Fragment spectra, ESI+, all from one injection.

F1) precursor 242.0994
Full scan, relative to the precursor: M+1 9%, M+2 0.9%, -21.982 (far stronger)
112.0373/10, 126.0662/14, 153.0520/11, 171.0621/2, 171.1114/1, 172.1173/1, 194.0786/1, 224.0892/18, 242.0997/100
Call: [M+Na]+ of C9H17NO5; best candidate, uncertain: pantothenic acid, CC(C)(CO)C(O)C(=O)NCCC(=O)O. Likely class: Organooxygen compounds. Estimated probability 0.68. RT 211 s. CE 35.
Structure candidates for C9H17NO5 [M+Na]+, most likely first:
pantothenic acid, CC(C)(CO)C(O)C(=O)NCCC(=O)O: 68%
CC(C)(CO)C(O)C(=O)OCCC(N)=O: 5%
3-[(2,4-dihydroxy-4-methylpentanoyl)amino]propanoic acid, CC(C)(O)CC(O)C(=O)NCCC(=O)O: 4%
none of these: 23%
Peaks:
242.0997 = precursor
224.0892 = C9H15NNaO4+ (H2O lost)
194.0786 = C8H13NNaO3+ (CH4O2 lost)
171.0621 = C6H12NaO4+ (C3H5NO lost)
153.0520 = C6H10NaO3+ (C3H7NO2 lost)
112.0373 = C3H7NNaO2+

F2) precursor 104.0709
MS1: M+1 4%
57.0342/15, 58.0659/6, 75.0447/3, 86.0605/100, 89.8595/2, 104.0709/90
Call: [M+H]+ of C4H9NO2; a weak lead is 3-aminoisobutanoic acid, CC(CN)C(=O)O or something close to it. Estimated probability 0.70. RT 176 s. CE 35.
Structure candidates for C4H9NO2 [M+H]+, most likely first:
3-aminoisobutanoic acid, CC(CN)C(=O)O: 40%
none of these: 60%
Peaks:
104.0709 = precursor
86.0605 = C4H8NO+ (H2O lost)
58.0659 = C3H8N+ (CH2O2 lost)
57.0342 = C3H5O+ (CH5NO lost)

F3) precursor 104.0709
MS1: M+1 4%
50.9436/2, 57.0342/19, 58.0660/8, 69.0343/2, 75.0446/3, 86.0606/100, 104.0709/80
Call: [M+H]+ of C4H9NO2; a weak lead is 3-aminoisobutanoic acid, CC(CN)C(=O)O or something close to it. Estimated probability 0.70. RT 198 s. CE 35.
Structure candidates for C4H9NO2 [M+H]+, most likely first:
3-aminoisobutanoic acid, CC(CN)C(=O)O: 40%
none of these: 60%
Peaks:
104.0709 = precursor
86.0606 = C4H8NO+ (H2O lost)
58.0660 = C3H8N+ (CH2O2 lost)
57.0342 = C3H5O+ (CH5NO lost)

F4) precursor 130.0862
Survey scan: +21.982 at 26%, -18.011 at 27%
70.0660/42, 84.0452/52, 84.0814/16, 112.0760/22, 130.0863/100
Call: C6H12NO2+; most likely C6H11NO2 as [M+H]+. No structure assigned. Estimated probability 0.86. RT 160 s. CE 35.
Structure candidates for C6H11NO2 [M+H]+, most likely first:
3-iminohexanoic acid, CCCC(=N)CC(=O)O: 6%
5-iminohexanoic acid, CC(=N)CCCC(=O)O: 4%
O=C(O)CC1CCCN1: 4%
none of these: 86%
Peaks:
130.0863 = precursor
112.0760 = C6H10NO+ (H2O lost)
84.0814 = C5H10N+ (CH2O2 lost)
84.0452 = C4H6NO+ (C2H6O lost)
70.0660 = C4H8N+ (C2H4O2 lost)

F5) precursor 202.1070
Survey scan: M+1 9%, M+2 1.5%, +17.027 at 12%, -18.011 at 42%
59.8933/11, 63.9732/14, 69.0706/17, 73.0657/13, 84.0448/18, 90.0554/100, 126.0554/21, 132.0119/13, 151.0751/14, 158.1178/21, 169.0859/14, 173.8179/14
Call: C9H16NO4+; most likely C9H15NO4 as [M+H]+. No structure assigned. Likely class: Carboxylic acids and derivatives. Estimated probability 0.78. RT 202 s. CE 35.
Peaks:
158.1178 = C8H16NO2+ (CO2 lost)
126.0554 = C6H8NO2+ (C3H8O2 lost)
90.0554 = C3H8NO2+
84.0448 = C4H6NO+
73.0657 = C4H9O+
69.0706 = C5H9+

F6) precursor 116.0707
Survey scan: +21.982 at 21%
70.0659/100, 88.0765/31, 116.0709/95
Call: C5H10NO2+; most likely C5H9NO2 as [M+H]+. No structure assigned. Likely class: Carboxylic acids and derivatives. Estimated probability 0.88. RT 218 s. CE 35.
Structure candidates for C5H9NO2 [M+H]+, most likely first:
Proline, O=C(O)C1CCCN1: 46%
none of these: 54%
Peaks:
116.0709 = precursor
88.0765 = C4H10NO+ (CO lost)
70.0659 = C4H8N+ (CH2O2 lost)

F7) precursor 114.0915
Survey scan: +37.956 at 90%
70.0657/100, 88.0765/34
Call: C6H12NO+; most likely C6H11NO as [M+H]+. No structure assigned. Estimated probability 0.86. RT 157 s. CE 35.
Structure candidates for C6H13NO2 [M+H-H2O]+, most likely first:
4-(2-Hydroxyethyl)morpholine, OCCN1CCOCC1: 16%
none of these: 84%
Peaks:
88.0765 = C4H10NO+ (C2H2 lost)
70.0657 = C4H8N+ (C2H4O lost)

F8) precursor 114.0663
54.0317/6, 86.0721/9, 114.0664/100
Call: C4H8N3O+; most likely C4H7N3O as [M+H]+. No structure assigned. This scan alone may not settle the call. Estimated probability 0.78. The spectrum may be mixed. RT 182 s. CE 35.
Structure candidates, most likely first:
Creatinine, CN1CC(=O)NC1=N as [M+H]+: 39%
Creatine, CN(CC(=O)O)C(=N)N as [M+H-H2O]+: 5%
2-amino-3-methylimidazol-4-ol, Cn1c(O)cnc1N as [M+H]+: 3%
none of these: 53%
Peaks:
114.0664 = precursor
86.0721 = C3H8N3+ (CO lost)

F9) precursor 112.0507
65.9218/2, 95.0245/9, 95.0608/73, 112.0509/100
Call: C4H6N3O+; most likely C4H5N3O as [M+H]+. No structure assigned. RT 208 s. CE 35.

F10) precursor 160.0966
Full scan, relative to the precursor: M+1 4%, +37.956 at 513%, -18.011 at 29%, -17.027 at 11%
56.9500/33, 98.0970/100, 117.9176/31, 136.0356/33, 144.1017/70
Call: Composition C7H14NO3+; not identified further. RT 154 s. CE 35.

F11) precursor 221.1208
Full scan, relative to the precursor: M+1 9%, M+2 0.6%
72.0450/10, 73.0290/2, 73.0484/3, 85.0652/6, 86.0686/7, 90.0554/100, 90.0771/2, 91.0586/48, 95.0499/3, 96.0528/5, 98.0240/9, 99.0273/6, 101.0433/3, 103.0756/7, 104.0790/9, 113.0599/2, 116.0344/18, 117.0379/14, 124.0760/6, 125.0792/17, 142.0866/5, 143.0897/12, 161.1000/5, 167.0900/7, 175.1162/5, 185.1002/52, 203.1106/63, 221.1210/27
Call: Composition C9H18NO5+; not identified further. What was isolated is the M+1 isotope of that ion. RT 186 s. CE 35.

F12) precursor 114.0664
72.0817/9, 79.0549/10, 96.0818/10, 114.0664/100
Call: Composition C4H8N3O+; not identified further. This scan alone may not settle the call. The spectrum may be mixed. RT 160 s. CE 35.

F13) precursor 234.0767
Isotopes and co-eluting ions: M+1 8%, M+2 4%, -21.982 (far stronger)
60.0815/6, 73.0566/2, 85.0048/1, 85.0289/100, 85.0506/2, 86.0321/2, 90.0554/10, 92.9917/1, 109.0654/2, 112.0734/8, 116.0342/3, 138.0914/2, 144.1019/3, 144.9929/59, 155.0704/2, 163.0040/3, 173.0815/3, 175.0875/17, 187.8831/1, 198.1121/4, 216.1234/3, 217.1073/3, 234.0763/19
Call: [M+Na]+ of C7H17NO4S; best candidate, uncertain: C[N+](C)(CCO)CCCS(=O)(=O)[O-]. Likely class: Organic sulfonic acids and derivatives. Estimated probability 0.55. RT 173 s. CE 35.
Structure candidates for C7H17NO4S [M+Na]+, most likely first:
C[N+](C)(CCO)CCCS(=O)(=O)[O-]: 55%
none of these: 45%
Peaks:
234.0763 = precursor
144.9929 = C3H6NaO3S+ (C4H11NO lost)
112.0734 = C4H11NNaO+
90.0554 = C3H8NO2+
85.0289 = C4H5O2+
60.0815 = C3H10N+

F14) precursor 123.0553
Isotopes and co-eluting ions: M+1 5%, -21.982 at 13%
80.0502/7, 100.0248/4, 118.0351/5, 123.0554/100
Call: Likely Nicotinamide, NC(=O)c1cccnc1 or a close isomer (C6H6N2O, [M+H]+). RT 214 s. CE 35.

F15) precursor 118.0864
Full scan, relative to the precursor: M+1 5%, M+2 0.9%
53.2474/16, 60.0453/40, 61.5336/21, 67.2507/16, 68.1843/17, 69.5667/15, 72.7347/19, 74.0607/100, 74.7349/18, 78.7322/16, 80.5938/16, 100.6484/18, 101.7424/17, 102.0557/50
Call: Composition C5H12NO2+; not identified further. Estimated probability 0.98. RT 163 s. CE 35.
Peaks:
102.0557 = C4H8NO2+ (CH4 lost)
74.0607 = C3H8NO+ (C2H4O lost)
60.0453 = C2H6NO+ (C3H6O lost)

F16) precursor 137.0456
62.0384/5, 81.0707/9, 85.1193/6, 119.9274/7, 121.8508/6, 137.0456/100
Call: Best ion formula, uncertain: C5H5N4O+. RT 179 s. CE 35.

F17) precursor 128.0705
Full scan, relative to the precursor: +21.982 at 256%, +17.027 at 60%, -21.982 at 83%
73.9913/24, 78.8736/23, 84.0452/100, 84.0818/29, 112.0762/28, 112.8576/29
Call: C6H10NO2+; most likely C6H9NO2 as [M+H]+. No structure assigned. This scan alone may not settle the call. Estimated probability 0.77. RT 195 s. CE 35.
Peaks:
84.0818 = C5H10N+ (CO2 lost)
84.0452 = C4H6NO+ (C2H4O lost)

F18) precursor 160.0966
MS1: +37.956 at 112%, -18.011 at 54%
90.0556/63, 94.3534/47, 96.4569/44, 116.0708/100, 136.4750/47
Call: Composition C7H14NO3+; not identified further. Estimated probability 0.94. RT 176 s. CE 35.
Peaks:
116.0708 = C5H10NO2+ (C2H4O lost)
90.0556 = C3H8NO2+ (C4H6O lost)

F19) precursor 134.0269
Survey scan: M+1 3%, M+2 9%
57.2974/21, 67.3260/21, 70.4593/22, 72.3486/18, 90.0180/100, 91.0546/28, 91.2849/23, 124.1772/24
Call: Best ion formula, uncertain: C4H8NO2S+. Some main peaks are unassigned, so the spectrum may be mixed. RT 195 s. CE 35.

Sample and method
Species: Mus musculus
Mass spectrometer: Thermo Q Exactive Orbitrap
Treatment: 13C-glucose infusion of dam for 3 hours
Material: fetal brain
Genotype: wild type dam
Health: normal pregnancy (euglycemic)
Time: embryonic day 15
Run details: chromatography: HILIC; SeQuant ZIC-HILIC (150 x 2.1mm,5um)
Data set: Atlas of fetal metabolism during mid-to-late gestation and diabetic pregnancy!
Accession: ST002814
